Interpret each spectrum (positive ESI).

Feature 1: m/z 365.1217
159.0807 (8, C11H11O+), 185.0963 (8, C13H13O+ (loss of C5H8O7)), 213.0909 (8, C14H13O2+ (loss of C4H8O6)), 227.1076 (9, C15H15O2+ (loss of C3H6O6)), 241.0864 (7, C15H13O3+ (loss of C3H8O5)), 255.1000 (8), 273.1125 (9, C16H17O4+ (loss of C2H4O4)), 301.1086 (16), 319.1198 (17), 329.1049 (7), 329.1431 (7), 347.1187 (31), 347.1591 (14), 365.1248 (100, C18H21O8+ precursor)
Assignment: Tentative composition C18H21O8+. (p = 0.85). Elutes at 194 s.

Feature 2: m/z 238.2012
111.0678 (12), 117.0910 (100, C6H13O2+ (loss of C5H15NO2)), 150.0913 (9), 164.1075 (9), 178.0853 (13), 178.1585 (10), 192.1020 (18), 193.1433 (73, C9H21O4+ (loss of C2H7N)), 220.0612 (14), 220.0965 (16), 220.1329 (19), 221.0715 (14), 224.0620 (10)
Assignment: Tentative composition C11H28NO4+. (p = 0.61). Elutes at 199 s.

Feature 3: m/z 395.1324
185.0959 (13, C13H13O+), 201.0913 (13, C13H13O2+ (loss of C6H10O7)), 229.0875 (12), 229.1215 (10, C15H17O2+ (loss of C4H6O7)), 267.1021 (12, C17H15O3+ (loss of C2H8O6)), 285.1133 (11, C17H17O4+ (loss of C2H6O5)), 289.1084 (13), 313.1070 (11, C18H17O5+ (loss of CH6O4)), 331.1216 (26), 349.1347 (18), 359.1139 (30, C19H19O7+ (loss of 2 H2O)), 377.1290 (61), 378.1197 (15), 395.1345 (100, C19H23O9+ precursor)
Assignment: Ion C19H23O9+, likely [M+H]+ of C19H22O9; structure open. (p = 0.88). Elutes at 189 s.

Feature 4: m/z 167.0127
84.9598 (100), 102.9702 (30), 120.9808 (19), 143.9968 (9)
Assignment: Reads as inorganic or metal-containing ion. (p = 0.80). Elutes at 155 s.

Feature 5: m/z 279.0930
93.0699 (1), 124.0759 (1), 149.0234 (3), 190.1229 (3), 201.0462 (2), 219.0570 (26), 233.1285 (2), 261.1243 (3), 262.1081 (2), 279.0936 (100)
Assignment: Tentative composition C18H16OP+. Elutes at 177 s.

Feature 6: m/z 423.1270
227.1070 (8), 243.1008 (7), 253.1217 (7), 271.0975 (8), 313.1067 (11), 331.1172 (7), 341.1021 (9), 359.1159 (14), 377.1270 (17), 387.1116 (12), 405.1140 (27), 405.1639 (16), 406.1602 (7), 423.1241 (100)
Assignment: No confident formula. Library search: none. Elutes at 195 s.

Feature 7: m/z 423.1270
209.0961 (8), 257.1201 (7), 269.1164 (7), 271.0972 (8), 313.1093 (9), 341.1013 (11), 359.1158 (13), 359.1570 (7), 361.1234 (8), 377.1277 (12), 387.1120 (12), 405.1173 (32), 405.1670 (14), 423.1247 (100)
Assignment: Precursor loses H2O to 405.1173. No confident formula. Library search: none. Elutes at 202 s.

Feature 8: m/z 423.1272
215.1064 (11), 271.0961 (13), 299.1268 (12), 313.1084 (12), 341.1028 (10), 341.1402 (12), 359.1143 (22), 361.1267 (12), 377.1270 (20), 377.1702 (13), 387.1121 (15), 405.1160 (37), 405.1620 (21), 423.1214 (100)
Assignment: Precursor loses H2O to 405.1160. No confident formula. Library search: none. Elutes at 208 s.

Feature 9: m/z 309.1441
113.0345 (7, C4H5N2O2+ (loss of C11H16O3)), 162.0914 (10, C10H12NO+ (loss of C5H9NO4)), 175.0756 (12, C11H11O2+ (loss of C4H10N2O3)), 203.1065 (7, C13H15O2+ (loss of C2H6N2O3)), 218.0808 (14, C12H12NO3+ (loss of C3H9NO2)), 220.0973 (10, C12H14NO3+ (loss of C3H7NO2)), 246.0753 (9, C13H12NO4+ (loss of C2H9NO)), 248.0914 (15, C13H14NO4+ (loss of C2H7NO)), 263.1372 (10), 264.0870 (11, C13H14NO5+ (loss of C2H7N)), 291.0971 (40), 291.1334 (37, C15H19N2O4+ (loss of H2O)), 292.1186 (11, C15H18NO5+ (loss of NH3)), 309.1447 (100, C15H21N2O5+ precursor)
Assignment: Tentative composition C15H21N2O5+. (p = 0.78). Elutes at 181 s.

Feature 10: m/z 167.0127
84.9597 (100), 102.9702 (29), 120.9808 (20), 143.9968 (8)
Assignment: Reads as inorganic or metal-containing ion. (p = 0.80). Elutes at 165 s.

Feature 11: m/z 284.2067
89.0598 (65, C4H9O2+ (loss of C8H21NO4)), 133.0860 (60, C6H13O3+ (loss of C6H17NO3)), 151.0967 (7, C6H15O4+ (loss of C6H15NO2)), 177.1125 (9), 195.1221 (6, C8H19O5+ (loss of C4H11NO)), 239.1492 (100, C10H23O6+ (loss of C2H7N)), 266.1022 (4)
Assignment: [M+NH4]+ of C12H26O6; best candidate, uncertain: 3,6,9,12,15-Pentaoxaheptadecan-1-ol, CCOCCOCCOCCOCCOCCO. Class: Organooxygen compounds. (p = 0.54). Elutes at 149 s.
Chance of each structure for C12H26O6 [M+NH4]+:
3,6,9,12,15-Pentaoxaheptadecan-1-ol, CCOCCOCCOCCOCCOCCO, p=0.54
not listed, p=0.46

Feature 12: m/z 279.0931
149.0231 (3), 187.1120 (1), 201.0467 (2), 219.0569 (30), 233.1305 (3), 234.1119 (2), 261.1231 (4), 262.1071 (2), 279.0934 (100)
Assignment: Tentative composition C18H16OP+. Elutes at 194 s.

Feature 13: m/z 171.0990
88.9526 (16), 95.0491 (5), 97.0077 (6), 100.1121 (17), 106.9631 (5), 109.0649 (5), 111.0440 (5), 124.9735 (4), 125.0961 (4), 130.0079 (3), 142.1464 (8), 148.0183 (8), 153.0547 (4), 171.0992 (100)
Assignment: Low-mass fragments fit 111.0440 C6H7O2+, 95.0491 C6H7O+. No confident formula. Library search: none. Elutes at 187 s.

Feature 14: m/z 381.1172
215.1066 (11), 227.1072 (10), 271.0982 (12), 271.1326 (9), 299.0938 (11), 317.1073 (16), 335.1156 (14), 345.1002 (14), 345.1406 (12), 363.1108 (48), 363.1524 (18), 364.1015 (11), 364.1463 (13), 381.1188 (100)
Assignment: Tentative composition C18H21O9+. A better scan would help confirm this. Elutes at 183 s.

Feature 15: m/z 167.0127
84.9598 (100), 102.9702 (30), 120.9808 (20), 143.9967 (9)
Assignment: Reads as inorganic or metal-containing ion. (p = 0.80). Elutes at 204 s.

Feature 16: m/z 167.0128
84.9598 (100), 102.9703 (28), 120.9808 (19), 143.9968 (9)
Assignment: Reads as inorganic or metal-containing ion. (p = 0.80). Elutes at 182 s.

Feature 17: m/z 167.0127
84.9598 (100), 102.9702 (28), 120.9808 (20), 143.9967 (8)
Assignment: Reads as inorganic or metal-containing ion. (p = 0.80). Elutes at 150 s.

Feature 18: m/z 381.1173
201.0910 (13, C13H13O2+ (loss of C5H8O7)), 227.1067 (15, C15H15O2+ (loss of C3H6O7)), 257.1173 (12, C16H17O3+ (loss of C2H4O6)), 271.0975 (15, C16H15O4+ (loss of C2H6O5)), 289.1081 (16, C16H17O5+ (loss of C2H4O4)), 299.1272 (15), 317.1037 (21), 317.1403 (17), 335.1155 (20), 345.1003 (16), 345.1374 (17), 363.1076 (35, C18H19O8+ (loss of H2O)), 363.1582 (30), 381.1173 (100, C18H21O9+ precursor)
Assignment: Tentative composition C18H21O9+. (p = 0.58). Elutes at 208 s.

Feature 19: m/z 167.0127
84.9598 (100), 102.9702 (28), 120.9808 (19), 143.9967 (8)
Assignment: Reads as inorganic or metal-containing ion. (p = 0.80). Elutes at 193 s.

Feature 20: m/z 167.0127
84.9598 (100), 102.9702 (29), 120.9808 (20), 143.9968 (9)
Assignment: Reads as inorganic or metal-containing ion. (p = 0.80). Elutes at 210 s.

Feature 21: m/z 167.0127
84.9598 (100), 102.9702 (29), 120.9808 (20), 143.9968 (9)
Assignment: Reads as inorganic or metal-containing ion. (p = 0.80). Elutes at 160 s.

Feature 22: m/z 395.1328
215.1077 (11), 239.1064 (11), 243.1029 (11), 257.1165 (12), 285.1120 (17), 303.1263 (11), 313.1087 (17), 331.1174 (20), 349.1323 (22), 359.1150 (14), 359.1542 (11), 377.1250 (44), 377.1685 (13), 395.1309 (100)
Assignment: Precursor loses CH2O2 + H2O to 331.1174. No confident formula. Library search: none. Elutes at 210 s.

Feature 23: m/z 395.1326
215.1065 (11, C14H15O2+ (loss of C5H8O7)), 227.1067 (11, C15H15O2+ (loss of C4H8O7)), 243.1027 (12), 271.0971 (14, C16H15O4+ (loss of C3H8O5)), 285.1111 (24, C17H17O4+ (loss of C2H6O5)), 288.1247 (11), 313.1078 (21, C18H17O5+ (loss of CH6O4)), 331.1190 (26), 335.1211 (11), 349.1338 (23), 359.1139 (27, C19H19O7+ (loss of 2 H2O)), 377.1303 (58), 378.1190 (12), 395.1346 (100, C19H23O9+ precursor)
Assignment: Ion C19H23O9+, likely [M+H]+ of C19H22O9; structure open. (p = 0.91). Elutes at 195 s.

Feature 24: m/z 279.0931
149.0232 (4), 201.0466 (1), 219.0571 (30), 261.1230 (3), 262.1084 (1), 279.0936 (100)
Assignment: Tentative composition C18H16OP+. Elutes at 172 s.

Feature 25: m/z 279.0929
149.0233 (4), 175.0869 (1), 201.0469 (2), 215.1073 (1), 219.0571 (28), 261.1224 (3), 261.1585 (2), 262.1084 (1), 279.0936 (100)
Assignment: Tentative composition C18H16OP+. Elutes at 206 s.

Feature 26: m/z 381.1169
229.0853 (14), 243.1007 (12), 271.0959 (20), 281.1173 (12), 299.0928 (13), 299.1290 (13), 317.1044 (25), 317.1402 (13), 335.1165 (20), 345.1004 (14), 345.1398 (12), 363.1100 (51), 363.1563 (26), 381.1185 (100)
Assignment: Tentative composition C18H21O9+. Possibly formed in the source. Elutes at 191 s.

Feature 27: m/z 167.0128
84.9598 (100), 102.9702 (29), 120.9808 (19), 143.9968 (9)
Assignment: Reads as inorganic or metal-containing ion. (p = 0.80). Elutes at 171 s.

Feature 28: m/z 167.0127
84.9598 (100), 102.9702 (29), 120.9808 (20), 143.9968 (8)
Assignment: Reads as inorganic or metal-containing ion. (p = 0.80). Elutes at 187 s.

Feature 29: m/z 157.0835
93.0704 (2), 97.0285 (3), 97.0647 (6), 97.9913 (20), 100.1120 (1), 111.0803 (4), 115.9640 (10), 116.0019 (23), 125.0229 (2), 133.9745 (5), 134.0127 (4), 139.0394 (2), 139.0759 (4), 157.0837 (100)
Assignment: The ion is C6H14NaO3+. Another ion of the same compound would help confirm this. Elutes at 140 s.

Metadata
Source given for the study: environmental samples
Acquired on: Q Exactive
Extract: solid phase extraction (PPL), methanol
Method: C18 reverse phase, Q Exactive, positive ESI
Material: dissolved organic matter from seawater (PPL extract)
Study: Lab ETNP 2017 and 2018
Repository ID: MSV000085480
